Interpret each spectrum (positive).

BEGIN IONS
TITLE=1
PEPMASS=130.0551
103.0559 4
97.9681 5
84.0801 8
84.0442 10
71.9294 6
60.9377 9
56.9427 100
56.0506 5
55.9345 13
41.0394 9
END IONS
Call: Small ions: 84.0801 C5H10N+, 56.0506 C3H6N+. No confident formula. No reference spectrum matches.

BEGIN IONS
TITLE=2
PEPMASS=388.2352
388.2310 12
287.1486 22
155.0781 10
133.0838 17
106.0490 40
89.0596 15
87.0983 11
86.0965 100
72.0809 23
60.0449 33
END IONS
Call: Small ions: 106.0490 C3H8NO3+, 89.0596 C4H9O2+, 86.0965 C5H12N+, 72.0809 C4H10N+, 60.0449 C2H6NO+. No confident formula. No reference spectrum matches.

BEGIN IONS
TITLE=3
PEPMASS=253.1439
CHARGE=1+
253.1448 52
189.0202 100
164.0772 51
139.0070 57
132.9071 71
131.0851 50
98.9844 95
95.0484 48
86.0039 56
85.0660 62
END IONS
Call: Small ions: 131.0851 C10H11+. No confident formula. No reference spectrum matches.

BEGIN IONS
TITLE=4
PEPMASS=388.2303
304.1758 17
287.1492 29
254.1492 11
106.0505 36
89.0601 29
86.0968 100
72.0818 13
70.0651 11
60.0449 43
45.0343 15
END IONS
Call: Small ions: 106.0505 C3H8NO3+, 89.0601 C4H9O2+, 86.0968 C5H12N+, 72.0818 C4H10N+, 70.0651 C4H8N+, 60.0449 C2H6NO+, 45.0343 C2H5O+. Formula candidates: C19H34NO7+, score 0.12; C17H35NNaO7+, score 0.10. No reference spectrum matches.

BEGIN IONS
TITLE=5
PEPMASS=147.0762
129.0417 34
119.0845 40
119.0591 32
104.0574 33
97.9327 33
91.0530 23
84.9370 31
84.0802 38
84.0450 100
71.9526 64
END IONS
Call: Ion formula probably C5H11N2O3+.

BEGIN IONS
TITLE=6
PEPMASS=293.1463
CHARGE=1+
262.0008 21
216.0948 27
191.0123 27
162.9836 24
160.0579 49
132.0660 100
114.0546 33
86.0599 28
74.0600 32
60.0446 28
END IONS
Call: Small ions: 132.0660 C5H10NO3+, 114.0546 C5H8NO2+, 86.0599 C4H8NO+, 74.0600 C3H8NO+, 60.0446 C2H6NO+. No confident formula. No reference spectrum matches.

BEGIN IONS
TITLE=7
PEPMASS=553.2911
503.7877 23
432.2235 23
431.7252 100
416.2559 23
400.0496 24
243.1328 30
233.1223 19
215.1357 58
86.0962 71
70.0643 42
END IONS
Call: Small ions: 86.0962 C5H12N+, 70.0643 C4H8N+. No confident formula. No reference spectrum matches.

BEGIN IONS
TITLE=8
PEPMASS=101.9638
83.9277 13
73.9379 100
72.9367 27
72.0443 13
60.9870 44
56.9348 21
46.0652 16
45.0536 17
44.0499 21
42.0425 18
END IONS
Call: Reads as inorganic or metal-containing ion.

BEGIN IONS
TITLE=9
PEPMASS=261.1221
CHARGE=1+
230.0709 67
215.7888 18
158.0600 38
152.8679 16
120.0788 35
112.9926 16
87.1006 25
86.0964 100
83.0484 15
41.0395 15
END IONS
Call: Small ions: 86.0964 C5H12N+, 41.0395 C3H5+. No confident formula. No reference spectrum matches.

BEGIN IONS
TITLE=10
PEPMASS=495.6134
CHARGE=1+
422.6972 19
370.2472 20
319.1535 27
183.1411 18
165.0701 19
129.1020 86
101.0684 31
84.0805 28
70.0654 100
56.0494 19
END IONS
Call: Small ions: 84.0805 C5H10N+, 70.0654 C4H8N+, 56.0494 C3H6N+. No confident formula. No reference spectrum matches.

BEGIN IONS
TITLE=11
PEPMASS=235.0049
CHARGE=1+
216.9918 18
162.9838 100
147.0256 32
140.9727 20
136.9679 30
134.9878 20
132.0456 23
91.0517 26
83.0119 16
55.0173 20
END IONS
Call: Small ions: 55.0173 C3H3O+. No confident formula. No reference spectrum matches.

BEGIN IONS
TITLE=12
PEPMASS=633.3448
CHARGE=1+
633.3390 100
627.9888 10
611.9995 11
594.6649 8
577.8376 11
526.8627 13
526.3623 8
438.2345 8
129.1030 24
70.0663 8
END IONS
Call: Small ions: 129.1030 C6H13N2O+. No confident formula. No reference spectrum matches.

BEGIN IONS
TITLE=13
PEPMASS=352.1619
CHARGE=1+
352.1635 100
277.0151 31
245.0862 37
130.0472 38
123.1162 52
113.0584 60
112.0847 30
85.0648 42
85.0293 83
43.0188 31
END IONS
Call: Small ions: 123.1162 C9H15+, 85.0293 C4H5O2+, 43.0188 C2H3O+. No confident formula. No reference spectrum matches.

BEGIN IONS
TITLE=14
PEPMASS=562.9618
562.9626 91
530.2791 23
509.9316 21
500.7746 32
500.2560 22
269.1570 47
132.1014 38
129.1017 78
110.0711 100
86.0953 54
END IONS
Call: Small ions: 86.0953 C5H12N+. No confident formula. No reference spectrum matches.

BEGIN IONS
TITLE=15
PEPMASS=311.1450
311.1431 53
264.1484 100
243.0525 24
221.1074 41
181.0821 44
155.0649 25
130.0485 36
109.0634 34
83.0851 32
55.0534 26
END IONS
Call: Small ions: 83.0851 C6H11+, 55.0534 C4H7+. No confident formula. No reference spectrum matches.

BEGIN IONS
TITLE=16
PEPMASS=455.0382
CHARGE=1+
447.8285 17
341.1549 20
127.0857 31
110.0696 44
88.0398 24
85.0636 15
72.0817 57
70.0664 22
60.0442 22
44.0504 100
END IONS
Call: Small ions: 88.0398 C3H6NO2+, 72.0817 C4H10N+, 60.0442 C2H6NO+, 44.0504 C2H6N+. No confident formula. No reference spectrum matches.

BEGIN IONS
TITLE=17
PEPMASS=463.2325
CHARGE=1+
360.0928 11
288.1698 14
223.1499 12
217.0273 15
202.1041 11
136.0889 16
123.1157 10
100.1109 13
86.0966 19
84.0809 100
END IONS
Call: Small ions: 100.1109 C6H14N+, 86.0966 C5H12N+, 84.0809 C5H10N+. No confident formula. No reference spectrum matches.

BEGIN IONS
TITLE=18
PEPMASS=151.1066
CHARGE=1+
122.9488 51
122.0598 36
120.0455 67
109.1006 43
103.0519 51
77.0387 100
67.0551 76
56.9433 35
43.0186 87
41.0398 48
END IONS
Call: No confident formula. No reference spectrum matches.

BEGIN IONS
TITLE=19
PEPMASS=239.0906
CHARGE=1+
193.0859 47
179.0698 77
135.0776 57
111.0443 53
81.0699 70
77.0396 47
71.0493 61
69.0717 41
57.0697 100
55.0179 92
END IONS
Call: Mass differences fit CH2O2 to 193.0859, C2H4O2 to 179.0698. Formula candidates: C12H15O5+, score 0.58. Top candidate: [M+H]+ of C12H14O5. If C12H15O5+: fragments: 193.0859 C11H13O3+, 179.0698 C10H11O3+, 111.0443 C6H7O2+, 81.0699 C6H9+, 77.0396 C6H5+, 71.0493 C4H7O+, 57.0697 C4H9+, 55.0179 C3H3O+. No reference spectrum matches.

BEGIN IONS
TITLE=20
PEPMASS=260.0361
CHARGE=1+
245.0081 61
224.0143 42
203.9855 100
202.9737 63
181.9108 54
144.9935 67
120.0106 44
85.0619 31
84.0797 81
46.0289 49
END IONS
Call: Mass differences fit 2 H2O to 224.0143. No confident formula. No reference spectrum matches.

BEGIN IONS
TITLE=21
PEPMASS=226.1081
180.1012 100 C10H14NO2+
153.0748 13
134.0940 27
111.0778 9
109.0322 11
106.0634 11
98.0688 16
91.0535 13 C7H7+
85.9384 21
56.9429 10
END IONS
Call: Likely formula C11H15NO4 ([M+H]+, ion C11H16NO4+). Class: Carboxylic acids and derivatives.

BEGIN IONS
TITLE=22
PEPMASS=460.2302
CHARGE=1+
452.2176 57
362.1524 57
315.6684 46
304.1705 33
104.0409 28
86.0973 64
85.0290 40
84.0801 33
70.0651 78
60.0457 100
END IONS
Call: Small ions: 86.0973 C5H12N+, 85.0290 C4H5O2+, 84.0801 C5H10N+, 70.0651 C4H8N+. No confident formula. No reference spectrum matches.

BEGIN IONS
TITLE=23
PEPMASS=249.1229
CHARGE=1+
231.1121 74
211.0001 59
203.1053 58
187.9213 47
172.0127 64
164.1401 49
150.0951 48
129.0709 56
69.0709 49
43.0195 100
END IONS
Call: Mass differences fit H2O to 231.1121. Small ions: 129.0709 C10H9+, 69.0709 C5H9+. No confident formula. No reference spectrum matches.

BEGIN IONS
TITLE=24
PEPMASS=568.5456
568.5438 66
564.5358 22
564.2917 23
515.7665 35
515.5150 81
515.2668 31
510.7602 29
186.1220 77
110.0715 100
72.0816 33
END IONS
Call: Small ions: 72.0816 C4H10N+. No confident formula. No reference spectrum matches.

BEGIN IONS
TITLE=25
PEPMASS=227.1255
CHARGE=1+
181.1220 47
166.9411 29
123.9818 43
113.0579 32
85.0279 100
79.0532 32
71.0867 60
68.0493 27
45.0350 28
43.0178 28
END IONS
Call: Small ions: 85.0279 C4H5O2+, 68.0493 C4H6N+, 43.0178 C2H3O+. No confident formula. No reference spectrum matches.

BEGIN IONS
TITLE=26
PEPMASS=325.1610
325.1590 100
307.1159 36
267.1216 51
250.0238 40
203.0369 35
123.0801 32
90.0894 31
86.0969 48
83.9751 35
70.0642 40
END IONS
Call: Small ions: 86.0969 C5H12N+, 70.0642 C4H8N+. No confident formula. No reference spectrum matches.

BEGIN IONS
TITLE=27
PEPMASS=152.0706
152.0704 22 precursor
120.0431 49 C7H6NO+
119.9803 21
93.0574 100 C6H7N+•
91.0523 38
69.0702 25 C5H9+
65.0383 20 C5H5+
55.0535 28 C4H7+
55.0407 21
44.0216 28
END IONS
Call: Likely formula C8H9NO2 ([M+H]+, ion C8H10NO2+).

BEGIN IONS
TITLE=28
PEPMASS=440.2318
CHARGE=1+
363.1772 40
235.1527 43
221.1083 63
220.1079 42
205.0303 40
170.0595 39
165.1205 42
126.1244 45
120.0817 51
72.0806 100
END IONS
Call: Small ions: 120.0817 C8H10N+, 72.0806 C4H10N+. No confident formula. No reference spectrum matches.

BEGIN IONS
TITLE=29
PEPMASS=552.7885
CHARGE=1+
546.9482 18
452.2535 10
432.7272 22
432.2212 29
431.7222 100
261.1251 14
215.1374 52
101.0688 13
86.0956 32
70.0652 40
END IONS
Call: Small ions: 86.0956 C5H12N+, 70.0652 C4H8N+. No confident formula. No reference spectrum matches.

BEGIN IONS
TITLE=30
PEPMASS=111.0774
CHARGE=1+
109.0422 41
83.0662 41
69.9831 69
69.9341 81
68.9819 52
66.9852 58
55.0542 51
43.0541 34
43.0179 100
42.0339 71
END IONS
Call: Small ions: 55.0542 C4H7+, 43.0541 C3H7+, 42.0339 C2H4N+. No confident formula. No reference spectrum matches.

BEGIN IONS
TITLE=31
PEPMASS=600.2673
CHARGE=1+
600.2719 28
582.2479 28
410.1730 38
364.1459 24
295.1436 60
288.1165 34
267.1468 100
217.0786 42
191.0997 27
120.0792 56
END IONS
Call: No confident formula. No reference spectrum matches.

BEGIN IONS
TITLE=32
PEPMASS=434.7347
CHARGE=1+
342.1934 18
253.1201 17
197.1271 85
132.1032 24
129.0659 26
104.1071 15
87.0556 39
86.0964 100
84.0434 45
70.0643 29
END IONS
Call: Small ions: 104.1071 C5H14NO+, 87.0556 C3H7N2O+, 86.0964 C5H12N+, 70.0643 C4H8N+. No confident formula. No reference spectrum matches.

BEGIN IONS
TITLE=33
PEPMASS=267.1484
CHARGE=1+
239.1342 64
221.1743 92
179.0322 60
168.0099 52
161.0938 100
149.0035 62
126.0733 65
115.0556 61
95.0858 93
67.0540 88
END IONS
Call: Small ions: 95.0858 C7H11+, 67.0540 C5H7+. No confident formula. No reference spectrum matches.

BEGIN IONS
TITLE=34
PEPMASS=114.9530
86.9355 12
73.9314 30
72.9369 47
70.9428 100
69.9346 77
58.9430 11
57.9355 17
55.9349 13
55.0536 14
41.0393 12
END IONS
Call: Reads as inorganic or metal-containing ion.

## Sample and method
Organism: Homo sapiens
Instrument: 6545 Q-TOF LC/MS
Project: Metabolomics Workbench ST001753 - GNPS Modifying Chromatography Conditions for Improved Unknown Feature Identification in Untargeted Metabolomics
